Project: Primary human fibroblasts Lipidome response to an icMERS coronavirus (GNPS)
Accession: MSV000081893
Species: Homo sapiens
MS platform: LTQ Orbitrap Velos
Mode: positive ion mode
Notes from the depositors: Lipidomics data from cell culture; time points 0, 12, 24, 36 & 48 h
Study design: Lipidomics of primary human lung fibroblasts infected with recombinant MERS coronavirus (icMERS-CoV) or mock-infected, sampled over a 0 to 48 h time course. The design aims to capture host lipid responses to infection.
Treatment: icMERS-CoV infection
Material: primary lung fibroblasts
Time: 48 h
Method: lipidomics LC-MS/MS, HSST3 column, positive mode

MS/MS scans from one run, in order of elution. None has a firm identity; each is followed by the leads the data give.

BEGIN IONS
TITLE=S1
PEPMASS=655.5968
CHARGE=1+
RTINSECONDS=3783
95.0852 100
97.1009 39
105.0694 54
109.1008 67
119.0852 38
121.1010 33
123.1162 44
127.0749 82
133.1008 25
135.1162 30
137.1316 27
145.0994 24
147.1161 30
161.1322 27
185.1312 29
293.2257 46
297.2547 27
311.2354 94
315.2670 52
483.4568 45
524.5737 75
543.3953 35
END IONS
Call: By mass alone: 161.1322 C12H17+, 147.1161 C11H15+, 135.1162 C10H15+, 133.1008 C10H13+, 123.1162 C9H15+, 121.1010 C9H13+, 119.0852 C9H11+, 109.1008 C8H13+, 105.0694 C8H9+, 97.1009 C7H13+, 95.0852 C7H11+. Formula candidates: C39H79N2O5+, score 0.27; C44H79O3+, score 0.14. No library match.

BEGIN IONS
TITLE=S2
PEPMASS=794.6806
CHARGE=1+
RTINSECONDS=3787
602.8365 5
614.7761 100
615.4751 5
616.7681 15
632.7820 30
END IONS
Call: Ion formula C48H92NO7+; adduct and structure open. A better scan would help confirm this. Much of the strong signal is not assigned to this ion.

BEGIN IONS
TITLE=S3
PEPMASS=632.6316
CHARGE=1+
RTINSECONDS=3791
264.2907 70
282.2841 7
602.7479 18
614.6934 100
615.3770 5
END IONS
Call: Ion formula C42H82NO2+; adduct and structure open. A better scan would help confirm this. Much of the strong signal is not assigned to this ion.

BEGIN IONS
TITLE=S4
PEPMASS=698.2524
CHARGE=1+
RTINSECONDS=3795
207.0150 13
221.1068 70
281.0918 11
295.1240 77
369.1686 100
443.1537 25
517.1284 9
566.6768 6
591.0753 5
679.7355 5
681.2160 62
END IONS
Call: Likely siloxane background ion. A better scan would help confirm this.

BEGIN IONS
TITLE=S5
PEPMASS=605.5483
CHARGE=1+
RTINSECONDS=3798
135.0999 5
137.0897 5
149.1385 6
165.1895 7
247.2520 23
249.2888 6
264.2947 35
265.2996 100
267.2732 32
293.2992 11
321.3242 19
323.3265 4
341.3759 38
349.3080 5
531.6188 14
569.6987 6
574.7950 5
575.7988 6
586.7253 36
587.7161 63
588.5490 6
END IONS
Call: Ion formula C39H73O4+; adduct and structure open. A better scan would help confirm this.

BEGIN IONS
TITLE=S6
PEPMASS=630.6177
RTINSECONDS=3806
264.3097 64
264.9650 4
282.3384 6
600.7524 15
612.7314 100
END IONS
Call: Ion formula C42H80NO2+; adduct and structure open. A better scan would help confirm this. Much of the strong signal is not assigned to this ion.

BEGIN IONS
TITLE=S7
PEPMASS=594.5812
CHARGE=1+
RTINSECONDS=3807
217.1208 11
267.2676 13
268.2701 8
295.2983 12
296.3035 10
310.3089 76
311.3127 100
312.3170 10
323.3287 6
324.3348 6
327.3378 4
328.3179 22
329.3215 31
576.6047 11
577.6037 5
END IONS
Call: C38H76NO3+; most likely C38H75NO3 as [M+H]+. No structure assigned.

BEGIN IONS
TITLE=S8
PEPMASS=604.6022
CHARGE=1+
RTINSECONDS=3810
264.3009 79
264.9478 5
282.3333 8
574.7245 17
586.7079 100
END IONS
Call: Ion formula C40H78NO2+; adduct and structure open. A better scan would help confirm this. Much of the strong signal is not assigned to this ion.

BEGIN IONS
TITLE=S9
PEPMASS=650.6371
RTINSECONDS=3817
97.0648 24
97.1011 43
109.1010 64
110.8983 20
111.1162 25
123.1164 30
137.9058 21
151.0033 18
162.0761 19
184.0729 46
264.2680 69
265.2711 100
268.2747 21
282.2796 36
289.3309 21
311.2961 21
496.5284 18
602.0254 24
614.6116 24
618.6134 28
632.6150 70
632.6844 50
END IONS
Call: Losses from the precursor: CH4O to 618.6134. By mass alone: 123.1164 C9H15+, 111.1162 C8H15+, 109.1010 C8H13+, 97.1011 C7H13+. No formula scored well. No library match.

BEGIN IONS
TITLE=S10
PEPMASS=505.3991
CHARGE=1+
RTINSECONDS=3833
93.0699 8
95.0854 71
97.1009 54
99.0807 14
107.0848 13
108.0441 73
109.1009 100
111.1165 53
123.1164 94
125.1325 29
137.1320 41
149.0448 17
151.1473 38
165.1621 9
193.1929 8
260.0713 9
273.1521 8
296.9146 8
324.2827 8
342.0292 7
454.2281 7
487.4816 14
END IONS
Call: Formula candidates: C30H53N2O4+, score 0.67. The first would be C30H52N2O4 as [M+H]+. If C30H53N2O4+: assigned ions: 165.1621 C12H21+, 151.1473 C11H19+, 137.1320 C10H17+, 125.1325 C9H17+, 123.1164 C9H15+, 111.1165 C8H15+, 109.1009 C8H13+, 108.0441 C6H6NO+, 107.0848 C8H11+, 99.0807 C6H11O+, 97.1009 C7H13+, 95.0854 C7H11+, 93.0699 C7H9+. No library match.

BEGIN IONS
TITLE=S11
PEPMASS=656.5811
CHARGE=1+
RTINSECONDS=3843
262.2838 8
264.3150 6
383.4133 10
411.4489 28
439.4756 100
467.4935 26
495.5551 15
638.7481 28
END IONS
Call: Ion formula C39H78NO6+; adduct and structure open. Likely class: Glycerolipids. A better scan would help confirm this.

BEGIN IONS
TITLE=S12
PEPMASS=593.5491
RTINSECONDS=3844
95.0854 13 C7H11+
97.1010 7 C7H13+
109.1010 10 C8H13+
111.1166 4 C8H15+
123.1166 7 C9H15+
125.1322 1 C9H17+
137.1321 4 C10H17+
151.1477 2 C11H19+
165.1633 1 C12H21+
179.1790 1 C13H23+
235.2411 1 C17H31+
249.2565 1 C18H33+
253.2518 6 C17H33O+
267.2675 5 C18H35O+
309.3256 7
310.3098 14
327.3363 14
593.5476 100 C38H73O4+ precursor
END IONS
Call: Tentative composition C38H73O4+.

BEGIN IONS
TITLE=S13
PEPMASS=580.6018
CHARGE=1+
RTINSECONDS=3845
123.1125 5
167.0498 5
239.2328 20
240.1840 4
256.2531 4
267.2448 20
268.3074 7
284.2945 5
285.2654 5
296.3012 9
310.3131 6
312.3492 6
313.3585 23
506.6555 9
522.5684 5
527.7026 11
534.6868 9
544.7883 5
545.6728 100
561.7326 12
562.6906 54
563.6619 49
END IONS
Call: Tentative composition C38H78NO2+. A better scan would help confirm this.

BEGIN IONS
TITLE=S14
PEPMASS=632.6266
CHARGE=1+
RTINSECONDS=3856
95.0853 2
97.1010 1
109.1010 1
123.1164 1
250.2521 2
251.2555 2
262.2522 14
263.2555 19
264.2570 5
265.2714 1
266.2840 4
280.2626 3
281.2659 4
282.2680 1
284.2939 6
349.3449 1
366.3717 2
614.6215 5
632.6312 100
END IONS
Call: By mass alone: 109.1010 C8H13+, 95.0853 C7H11+. No formula scored well. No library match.

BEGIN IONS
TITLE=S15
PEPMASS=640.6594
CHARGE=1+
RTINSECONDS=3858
100.1119 4 C6H14N+
103.0990 5
283.2628 6 C18H35O2+
296.3304 13 C20H42N+
311.2939 9 C20H39O2+
338.3773 30 C23H48N+
352.3927 26 C24H50N+
384.3829 89 C24H50NO2+
394.4400 32 C27H56N+
398.3984 18 C25H52NO2+
408.4554 20 C28H58N+
412.4141 9 C26H54NO2+
440.4452 100 C28H58NO2+
454.4608 35 C29H60NO2+
468.4761 10 C30H62NO2+
482.4919 6 C31H64NO2+
496.5083 4 C32H66NO2+
580.6009 5 C38H78NO2+ loss of C3H8O
594.6157 6 C39H80NO2+ loss of C2H6O
606.6524 9
622.6485 17 C41H84NO2+ loss of H2O
640.6603 83 C41H86NO3+ precursor
END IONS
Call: Tentative composition C41H86NO3+.

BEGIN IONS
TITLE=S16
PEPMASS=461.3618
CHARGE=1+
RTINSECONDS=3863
95.0853 10 C7H11+
97.1010 9 C7H13+
109.1008 12 C8H13+
111.1168 7 C8H15+
121.1008 7 C9H13+
123.1166 10 C9H15+
135.1167 4 C10H15+
137.1317 6 C10H17+
149.0228 100 C8H5O3+
255.1176 4
END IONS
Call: C29H49O4+; most likely C29H48O4 as [M+H]+. No structure assigned.
Possible structures for C29H48O4 [M+H]+ (probability): 1-O-decyl 2-O-undecyl benzene-1,2-dicarboxylate, CCCCCCCCCCCOC(=O)c1ccccc1C(=O)OCCCCCCCCCC (0.19); 2-henicosoxycarbonylbenzoic acid, CCCCCCCCCCCCCCCCCCCCCOC(=O)c1ccccc1C(=O)O (0.07); 1-O-decyl 2-O-(9-methyldecyl) benzene-1,2-dicarboxylate, CCCCCCCCCCOC(=O)c1ccccc1C(=O)OCCCCCCCCC(C)C (0.03); none of these (0.71)

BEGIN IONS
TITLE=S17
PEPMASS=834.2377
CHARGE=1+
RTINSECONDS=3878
221.1046 5
267.0004 12
268.0059 4
269.0028 5
281.0671 26 C16H11NO4+•
282.0451 11 C8H12NO10+
283.0550 13
341.0728 5
355.1202 100
356.0999 54
357.1117 79 C23H17O4+
429.1606 11
430.1587 7 C33H20N+
431.1354 12
503.1622 11
504.2068 9 C22H34NO12+
505.1984 20
579.3038 7
747.5963 5
817.2087 13
END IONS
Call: Tentative composition C38H44NO20+. A better scan would help confirm this.

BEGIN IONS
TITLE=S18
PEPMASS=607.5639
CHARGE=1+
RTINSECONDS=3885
95.0853 37 C7H11+
97.1010 21 C7H13+
109.1009 27 C8H13+
111.1165 12 C8H15+
123.1165 17 C9H15+
125.1320 3 C9H17+
137.1320 9 C10H17+
151.1476 4 C11H19+
165.1632 2 C12H21+
249.2567 5 C18H33+
267.2673 18 C18H35O+
607.5640 100 C39H75O4+ precursor
END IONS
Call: Ion formula C39H75O4+; adduct and structure open. Likely class: Glycerolipids.

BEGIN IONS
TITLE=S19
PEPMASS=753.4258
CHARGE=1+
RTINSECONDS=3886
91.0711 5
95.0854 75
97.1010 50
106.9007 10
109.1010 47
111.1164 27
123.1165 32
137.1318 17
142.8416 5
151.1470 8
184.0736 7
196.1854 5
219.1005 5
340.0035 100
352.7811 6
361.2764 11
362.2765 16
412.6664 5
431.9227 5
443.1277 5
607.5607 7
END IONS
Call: By mass alone: 137.1318 C10H17+, 123.1165 C9H15+, 111.1164 C8H15+, 109.1010 C8H13+, 97.1010 C7H13+, 95.0854 C7H11+. No formula scored well. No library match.

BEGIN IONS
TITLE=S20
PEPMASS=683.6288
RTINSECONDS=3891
95.0855 8 C7H11+
97.1009 6 C7H13+
109.1008 13 C8H13+
123.0793 4 C8H11O+
123.1165 5 C9H15+
127.0750 10 C7H11O2+
132.1373 13 C7H18NO+
359.0262 4
383.3148 15 C23H43O4+
384.3168 21
409.3304 11
410.3329 20
429.0875 6
552.6055 100 C37H78NO+
578.5215 19
627.4808 5
665.6643 12
END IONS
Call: Tentative composition C41H83N2O5+.

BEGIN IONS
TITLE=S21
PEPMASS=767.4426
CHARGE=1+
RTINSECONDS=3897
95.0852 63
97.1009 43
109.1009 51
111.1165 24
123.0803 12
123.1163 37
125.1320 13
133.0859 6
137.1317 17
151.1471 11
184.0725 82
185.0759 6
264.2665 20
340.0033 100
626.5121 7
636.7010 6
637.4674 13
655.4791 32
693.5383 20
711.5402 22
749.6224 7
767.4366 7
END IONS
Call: By mass alone: 137.1317 C10H17+, 125.1320 C9H17+, 123.1163 C9H15+, 111.1165 C8H15+, 109.1009 C8H13+, 97.1009 C7H13+, 95.0852 C7H11+. No formula scored well. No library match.

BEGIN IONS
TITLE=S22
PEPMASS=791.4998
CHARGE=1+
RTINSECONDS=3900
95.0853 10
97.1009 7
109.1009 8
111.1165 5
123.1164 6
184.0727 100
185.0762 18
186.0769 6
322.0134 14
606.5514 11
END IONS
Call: By mass alone: 123.1164 C9H15+, 111.1165 C8H15+, 109.1009 C8H13+, 97.1009 C7H13+, 95.0853 C7H11+. No formula scored well. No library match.
